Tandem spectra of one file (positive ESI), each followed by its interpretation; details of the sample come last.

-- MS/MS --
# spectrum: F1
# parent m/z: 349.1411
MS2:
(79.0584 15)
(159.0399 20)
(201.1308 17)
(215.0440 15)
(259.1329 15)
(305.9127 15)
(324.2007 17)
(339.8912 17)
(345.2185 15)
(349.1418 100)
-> Ion formula probably C20H22NaO4+. Another ion of the same compound would help confirm this. Some main peaks are unassigned, so the spectrum may be mixed. Retention 9.4 min.

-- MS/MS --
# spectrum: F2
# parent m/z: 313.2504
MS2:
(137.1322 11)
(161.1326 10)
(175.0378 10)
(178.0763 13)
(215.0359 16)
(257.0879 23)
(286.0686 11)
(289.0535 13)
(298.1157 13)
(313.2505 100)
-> Ion formula probably C20H34NaO+. Another ion of the same compound would help confirm this. Retention 9.8 min.

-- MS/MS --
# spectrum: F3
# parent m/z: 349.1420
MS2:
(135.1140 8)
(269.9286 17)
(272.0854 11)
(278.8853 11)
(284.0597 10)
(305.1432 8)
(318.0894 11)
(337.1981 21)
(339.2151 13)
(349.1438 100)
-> Ion formula probably C20H22NaO4+. Another ion of the same compound would help confirm this. Retention 10.3 min.

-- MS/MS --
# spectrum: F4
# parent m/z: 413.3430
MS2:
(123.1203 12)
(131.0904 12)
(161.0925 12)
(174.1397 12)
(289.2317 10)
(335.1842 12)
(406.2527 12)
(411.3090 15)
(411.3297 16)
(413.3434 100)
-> Ion formula probably C28H45O2+. This scan alone may not settle the call. Retention 10.5 min.

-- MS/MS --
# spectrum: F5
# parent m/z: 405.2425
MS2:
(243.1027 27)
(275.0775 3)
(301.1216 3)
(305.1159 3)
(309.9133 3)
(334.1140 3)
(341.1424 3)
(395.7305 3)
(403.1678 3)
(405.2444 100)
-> Tentative formulas, best first: C27H33O3+ (score 0.12, explains 28%). Retention 10.5 min.

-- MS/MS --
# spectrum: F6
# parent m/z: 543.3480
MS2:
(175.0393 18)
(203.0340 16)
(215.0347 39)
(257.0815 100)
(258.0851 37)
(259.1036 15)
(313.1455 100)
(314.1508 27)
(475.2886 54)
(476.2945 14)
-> Losses from the precursor: C5H8 to 475.2886. Retention 12.0 min.

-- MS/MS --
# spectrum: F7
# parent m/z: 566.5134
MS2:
(264.2697 21) = C18H34N+
(276.2702 100) = C19H34N+
(277.2712 25)
(282.2805 60) = C18H36NO+
(294.2792 18) = C19H36NO+
(299.3058 18)
(310.3107 58) = C20H40NO+
(327.3386 18)
(548.5027 83) = C35H66NO3+ (loss of H2O)
(549.5065 39)
-> Ion C35H68NO4+, likely [M+H]+ of C35H67NO4; structure open. Retention 13.0 min.

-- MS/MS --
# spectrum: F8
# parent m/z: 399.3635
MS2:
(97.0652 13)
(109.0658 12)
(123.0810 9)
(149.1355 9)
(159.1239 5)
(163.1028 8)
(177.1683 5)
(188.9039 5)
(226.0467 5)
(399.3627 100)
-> Ion formula probably C28H47O+. This scan alone may not settle the call. Retention 13.2 min.

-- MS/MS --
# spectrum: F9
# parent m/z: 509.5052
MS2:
(226.2205 17)
(251.0675 10)
(253.2696 19)
(254.2490 71) = C16H32NO+
(255.2519 20)
(282.2796 30) = C18H36NO+
(283.2803 13)
(299.3088 12) = C18H39N2O+
(310.3095 20) = C20H40NO+ (loss of C12H25NO)
(509.5034 100) = C32H65N2O2+ precursor
-> [M+H]+ of C32H64N2O2; a weak lead is N-[2-(tetradecanoylamino)ethyl]hexadecanamide, CCCCCCCCCCCCCCCC(=O)NCCNC(=O)CCCCCCCCCCCCC or something close to it. This scan alone may not settle the call. Retention 13.3 min.
Structure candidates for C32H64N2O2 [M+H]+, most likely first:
- N-[2-(tetradecanoylamino)ethyl]hexadecanamide, CCCCCCCCCCCCCCCC(=O)NCCNC(=O)CCCCCCCCCCCCC, p=68%
- not listed, p=32%

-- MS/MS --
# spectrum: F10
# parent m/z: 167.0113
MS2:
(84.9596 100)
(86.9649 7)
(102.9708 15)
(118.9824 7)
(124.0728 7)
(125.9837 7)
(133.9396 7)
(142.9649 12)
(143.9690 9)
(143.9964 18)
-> Reads as inorganic or metal-containing ion. Retention 15.0 min.

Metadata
Organism: Citrus sinensis
Instrument: maXis 4G
Preparation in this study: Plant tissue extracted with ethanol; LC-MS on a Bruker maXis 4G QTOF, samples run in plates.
Material: Roots
Genotype: rootstock: Swingle
Hlb disease rating: 3
Strain: Hamlin
Project: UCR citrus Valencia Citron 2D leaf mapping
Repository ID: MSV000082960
